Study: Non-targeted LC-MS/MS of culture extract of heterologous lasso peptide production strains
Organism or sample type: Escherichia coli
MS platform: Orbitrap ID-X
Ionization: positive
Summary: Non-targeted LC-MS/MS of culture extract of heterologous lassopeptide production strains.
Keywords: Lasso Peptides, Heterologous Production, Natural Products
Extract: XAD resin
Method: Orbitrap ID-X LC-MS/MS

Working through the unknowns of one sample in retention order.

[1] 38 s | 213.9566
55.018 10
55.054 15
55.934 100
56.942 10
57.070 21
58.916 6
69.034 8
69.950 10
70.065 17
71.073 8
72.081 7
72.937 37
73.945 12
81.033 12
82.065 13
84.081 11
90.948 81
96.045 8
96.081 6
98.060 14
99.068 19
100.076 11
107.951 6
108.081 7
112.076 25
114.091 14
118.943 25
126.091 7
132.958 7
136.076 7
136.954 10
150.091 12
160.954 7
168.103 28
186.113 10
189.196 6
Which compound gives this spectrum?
Likely iron adduct ion: FeC6H6O5+. (p = 0.88)

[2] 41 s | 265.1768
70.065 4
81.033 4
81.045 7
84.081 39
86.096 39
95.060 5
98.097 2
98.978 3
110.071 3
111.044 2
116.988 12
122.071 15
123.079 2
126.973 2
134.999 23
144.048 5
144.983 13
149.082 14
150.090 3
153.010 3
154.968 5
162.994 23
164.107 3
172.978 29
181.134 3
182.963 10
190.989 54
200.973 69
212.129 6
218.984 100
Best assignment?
Ion formula C11H25N2O5+; adduct and structure open. A better scan would help confirm this. Much of the strong signal is not assigned to this ion.

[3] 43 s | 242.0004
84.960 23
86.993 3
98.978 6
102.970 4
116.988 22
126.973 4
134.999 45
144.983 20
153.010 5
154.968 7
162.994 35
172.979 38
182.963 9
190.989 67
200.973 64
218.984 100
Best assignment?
Ion formula probably C13H5ClNO2+. Another ion of the same compound would help confirm this.

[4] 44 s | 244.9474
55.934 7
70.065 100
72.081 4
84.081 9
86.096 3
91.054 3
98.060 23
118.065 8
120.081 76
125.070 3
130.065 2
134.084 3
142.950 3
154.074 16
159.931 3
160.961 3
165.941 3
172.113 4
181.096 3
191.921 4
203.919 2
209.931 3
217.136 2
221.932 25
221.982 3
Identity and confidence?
Reads as inorganic or metal-containing ion. A better scan would help confirm this. (p = 0.78)

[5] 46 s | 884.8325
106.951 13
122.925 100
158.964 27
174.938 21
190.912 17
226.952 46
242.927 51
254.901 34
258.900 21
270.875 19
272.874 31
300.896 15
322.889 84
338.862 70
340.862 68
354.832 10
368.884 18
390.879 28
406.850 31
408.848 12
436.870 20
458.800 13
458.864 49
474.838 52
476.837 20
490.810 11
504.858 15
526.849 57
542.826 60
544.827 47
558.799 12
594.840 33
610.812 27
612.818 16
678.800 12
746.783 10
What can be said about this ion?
Likely salt cluster ion: C12H23O24S2PNa7K2+. A better scan would help confirm this. (p = 0.78)

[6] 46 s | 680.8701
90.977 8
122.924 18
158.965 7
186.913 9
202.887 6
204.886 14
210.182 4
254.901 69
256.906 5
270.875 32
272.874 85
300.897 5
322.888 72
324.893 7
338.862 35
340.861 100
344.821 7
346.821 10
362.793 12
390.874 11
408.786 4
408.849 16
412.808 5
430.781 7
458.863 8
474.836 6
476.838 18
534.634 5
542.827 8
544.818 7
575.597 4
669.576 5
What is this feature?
Reads as inorganic or metal-containing ion. (p = 0.80)

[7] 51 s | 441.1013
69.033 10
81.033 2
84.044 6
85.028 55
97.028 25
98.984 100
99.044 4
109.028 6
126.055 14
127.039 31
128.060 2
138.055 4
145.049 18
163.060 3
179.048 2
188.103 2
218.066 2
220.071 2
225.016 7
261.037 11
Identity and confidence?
C12H26O15P+; most likely C12H25O15P as [M+H]+. No structure assigned. (p = 0.85).
Annotated peaks: 69.033 = C4H5O+; 85.028 = C4H5O2+; 97.028 = C5H5O2+; 98.984 = H4O4P+; 109.028 = C6H5O2+; 127.039 = C6H7O3+; 145.049 = C6H9O4+; 225.016 = C6H10O7P+; 261.037 = C6H14O9P+ (loss of C6H12O6)

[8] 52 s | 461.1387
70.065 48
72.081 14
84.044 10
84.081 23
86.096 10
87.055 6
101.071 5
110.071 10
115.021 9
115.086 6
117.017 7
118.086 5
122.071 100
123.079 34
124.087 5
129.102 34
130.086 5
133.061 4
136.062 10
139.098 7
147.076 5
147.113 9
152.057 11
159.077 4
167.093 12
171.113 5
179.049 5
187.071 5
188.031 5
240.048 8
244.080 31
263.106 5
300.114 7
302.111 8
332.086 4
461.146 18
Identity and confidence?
C16H26N2NaO12+; most likely C16H26N2O12 as [M+Na]+. No structure assigned. A better scan would help confirm this. (p = 0.77).
Annotated peaks: 70.065 = C4H8N+; 72.081 = C4H10N+; 84.044 = C4H6NO+; 84.081 = C5H10N+; 86.096 = C5H12N+; 87.055 = C3H7N2O+; 101.071 = C4H9N2O+; 115.086 = C5H11N2O+; 118.086 = C5H12NO2+; 123.079 = C6H12NaO+; 129.102 = C6H13N2O+; 130.086 = C6H12NO2+; 133.061 = C4H9N2O3+; 147.076 = C5H11N2O3+; 147.113 = C6H15N2O2+; 159.077 = C6H11N2O3+; 171.113 = C8H15N2O2+; 179.049 = C13H7O+; 187.071 = C7H11N2O4+; 188.031 = C8H7NNaO3+; 240.048 = C8H11NNaO6+; 244.080 = C8H15NNaO6+

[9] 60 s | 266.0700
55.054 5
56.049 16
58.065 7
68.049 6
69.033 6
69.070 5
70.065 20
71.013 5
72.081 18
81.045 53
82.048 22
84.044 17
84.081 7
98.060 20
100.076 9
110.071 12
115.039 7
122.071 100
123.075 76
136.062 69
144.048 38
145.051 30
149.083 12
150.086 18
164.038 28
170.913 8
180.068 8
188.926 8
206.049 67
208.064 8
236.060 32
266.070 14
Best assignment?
Ion formula C9H16NO6S+; adduct and structure open. A better scan would help confirm this.

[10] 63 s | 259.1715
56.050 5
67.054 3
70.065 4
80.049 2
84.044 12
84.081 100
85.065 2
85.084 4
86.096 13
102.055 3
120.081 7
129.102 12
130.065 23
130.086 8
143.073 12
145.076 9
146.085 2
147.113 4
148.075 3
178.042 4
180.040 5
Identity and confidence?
No confident match or formula.

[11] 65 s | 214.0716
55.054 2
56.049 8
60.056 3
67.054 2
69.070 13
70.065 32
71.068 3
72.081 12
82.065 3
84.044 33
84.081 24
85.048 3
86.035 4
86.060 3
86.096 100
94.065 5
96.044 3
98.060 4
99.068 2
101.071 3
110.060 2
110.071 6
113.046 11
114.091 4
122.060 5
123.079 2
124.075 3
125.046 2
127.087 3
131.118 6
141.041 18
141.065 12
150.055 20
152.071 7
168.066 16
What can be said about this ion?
Ion formula C9H12NO5+; adduct and structure open.

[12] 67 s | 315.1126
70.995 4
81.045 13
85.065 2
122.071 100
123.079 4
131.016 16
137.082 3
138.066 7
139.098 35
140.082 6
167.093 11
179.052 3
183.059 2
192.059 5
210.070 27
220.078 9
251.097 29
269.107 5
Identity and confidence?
Ion formula probably C12H19N4O4S+. (p = 0.64).
Possible structures for C12H18N4O4S [M+H]+ (probability): CC(=C(CCO)S(=O)O)N(C=O)Cc1cnc(C)nc1N: 12%; none of these: 88%
Annotated peaks: 70.995 = C3H3S+; 81.045 = C4H5N2+; 122.071 = C6H8N3+ (loss of C6H11NO4S); 131.016 = C5H7O2S+ (loss of C7H12N4O2); 138.066 = C6H8N3O+ (loss of C6H11NO3S); 139.098 = C6H11N4+ (loss of C6H8O4S); 140.082 = C6H10N3O+ (loss of C6H9NO3S); 167.093 = C7H11N4O+ (loss of C5H8O3S); 192.059 = C9H10N3S+ (loss of C3H9NO4); 210.070 = C9H12N3OS+ (loss of C3H7NO3); 251.097 = C11H15N4OS+ (loss of CH2O2 + H2O); 269.107 = C11H17N4O2S+ (loss of CH2O2)

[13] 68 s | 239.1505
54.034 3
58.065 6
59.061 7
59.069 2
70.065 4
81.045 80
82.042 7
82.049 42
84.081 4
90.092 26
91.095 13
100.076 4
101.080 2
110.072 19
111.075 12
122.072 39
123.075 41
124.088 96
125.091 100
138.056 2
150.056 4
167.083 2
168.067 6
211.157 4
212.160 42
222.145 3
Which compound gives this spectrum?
C11H19N4O2+; most likely C11H18N4O2 as [M+H]+. No structure assigned. A better scan would help confirm this. (p = 0.73).
Possible structures for C11H18N4O2 [M+H]+ (probability): Cc1ncc(CN(C=O)C(C)CCO)c(N)n1 (in silico): 6%; CCC(CO)N(C=O)Cc1cnc(C)nc1N (in silico): 4%; none of these: 90%
Annotated peaks: 58.065 = C3H8N+ (loss of C8H11N3O2); 59.061 = C2H7N2+ (loss of C9H12N2O2); 70.065 = C4H8N+ (loss of C7H11N3O2); 81.045 = C4H5N2+ (loss of C7H14N2O2); 84.081 = C5H10N+ (loss of C6H9N3O2); 90.092 = C4H12NO+ (loss of C7H7N3O); 110.072 = C5H8N3+ (loss of C6H11NO2); 122.072 = C6H8N3+ (loss of C5H11NO2); 124.088 = C6H10N3+ (loss of C5H9NO2); 150.056 = C8H8NO2+ (loss of C3H11N3)

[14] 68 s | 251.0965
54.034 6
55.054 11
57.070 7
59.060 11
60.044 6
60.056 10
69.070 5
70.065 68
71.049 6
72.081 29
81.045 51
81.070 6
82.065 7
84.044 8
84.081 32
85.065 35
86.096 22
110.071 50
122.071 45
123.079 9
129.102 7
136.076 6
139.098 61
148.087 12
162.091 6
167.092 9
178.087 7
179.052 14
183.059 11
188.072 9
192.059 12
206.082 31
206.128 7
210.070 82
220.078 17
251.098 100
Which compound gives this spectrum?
Ion formula probably C11H15N4OS+. (p = 0.70).
Annotated peaks: 54.034 = C3H4N+ (loss of C8H11N3OS); 55.054 = C4H7+ (loss of C7H8N4OS); 57.070 = C4H9+ (loss of C7H6N4OS); 59.060 = C2H7N2+ (loss of C9H8N2OS); 60.044 = C2H6NO+ (loss of C9H9N3S); 69.070 = C5H9+ (loss of C6H6N4OS); 70.065 = C4H8N+ (loss of C7H7N3OS); 71.049 = C4H7O+ (loss of C7H8N4S); 72.081 = C4H10N+ (loss of C7H5N3OS); 81.045 = C4H5N2+ (loss of C7H10N2OS); 81.070 = C6H9+ (loss of C5H6N4OS); 82.065 = C5H8N+ (loss of C6H7N3OS); 84.044 = C4H6NO+ (loss of C7H9N3S); 84.081 = C5H10N+ (loss of C6H5N3OS); 85.065 = C5H9O+ (loss of C6H6N4S); 86.096 = C5H12N+ (loss of C6H3N3OS); 110.071 = C5H8N3+ (loss of C6H7NOS); 122.071 = C6H8N3+ (loss of C5H7NOS); 123.079 = C6H9N3+•; 136.076 = C8H10NO+ (loss of C3H5N3S); 139.098 = C6H11N4+ (loss of C5H4OS); 148.087 = C8H10N3+ (loss of C3H5NOS); 162.091 = C10H12NO+ (loss of CH3N3S); 167.092 = C7H11N4O+ (loss of C4H4S); 183.059 = C8H11N2OS+ (loss of C3H4N2); 192.059 = C9H10N3S+ (loss of C2H5NO); 210.070 = C9H12N3OS+ (loss of C2H3N); 220.078 = C10H12N4S+•; 251.098 = C11H15N4OS+ (precursor)

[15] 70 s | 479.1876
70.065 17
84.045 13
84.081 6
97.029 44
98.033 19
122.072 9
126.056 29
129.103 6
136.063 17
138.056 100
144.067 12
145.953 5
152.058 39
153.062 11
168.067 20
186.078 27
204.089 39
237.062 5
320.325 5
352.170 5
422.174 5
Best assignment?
Likely (NAG)(NAM)-None, CC(=O)NC1C(OC2C(CO)OC(O)C(NC(C)=O)C2OC(C)C(=O)O)OC(CO)C(O)C1O or a close isomer (C19H32N2O13, [M+H-H2O]+). Class: Organooxygen compounds. (p = 0.75).
Possible structures (probability): (NAG)(NAM)-None, CC(=O)NC1C(OC2C(CO)OC(O)C(NC(C)=O)C2OC(C)C(=O)O)OC(CO)C(O)C1O as [M+H-H2O]+: 44%; (NAG)(anNAM)-None, CC(=O)NC1C(OC2C3COC(O3)C(NC(C)=O)C2OC(C)C(=O)O)OC(CO)C(O)C1O as [M+H]+: 7%; beta-MurNAc-(1->4)-GlcpNAc, CC(=O)NC1C(O)OC(CO)C(OC2OC(CO)C(O)C(OC(C)C(=O)O)C2NC(C)=O)C1O as [M+H-H2O]+: 7%; CC(=O)NC1C(OC(=O)C(C)OC2C(O)C(CO)OC(O)C2NC(C)=O)OC(CO)C(O)C1O as [M+H-H2O]+: 3%; none of these: 39%
Annotated peaks: 70.065 = C4H8N+; 84.045 = C4H6NO+; 84.081 = C5H10N+; 97.029 = C5H5O2+; 126.056 = C6H8NO2+; 129.103 = C6H13N2O+; 136.063 = C7H8N2O+•; 138.056 = C7H8NO2+; 152.058 = C7H8N2O2+•; 204.089 = C11H12N2O2+•; 237.062 = C8H13O8+

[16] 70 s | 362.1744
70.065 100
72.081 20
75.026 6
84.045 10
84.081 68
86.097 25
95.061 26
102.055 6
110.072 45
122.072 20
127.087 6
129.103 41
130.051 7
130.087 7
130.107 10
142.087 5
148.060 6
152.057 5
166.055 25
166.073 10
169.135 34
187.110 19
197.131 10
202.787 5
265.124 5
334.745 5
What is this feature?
Formula candidates: C18H25ClN5O+ 0.09. Low-mass fragments fit 142.087 C7H12NO2+, 127.087 C6H11N2O+, 102.055 C4H8NO2+, 95.061 C5H7N2+, 86.097 C5H12N+, 84.081 C5H10N+, 84.045 C4H6NO+, 72.081 C4H10N+, 70.065 C4H8N+.
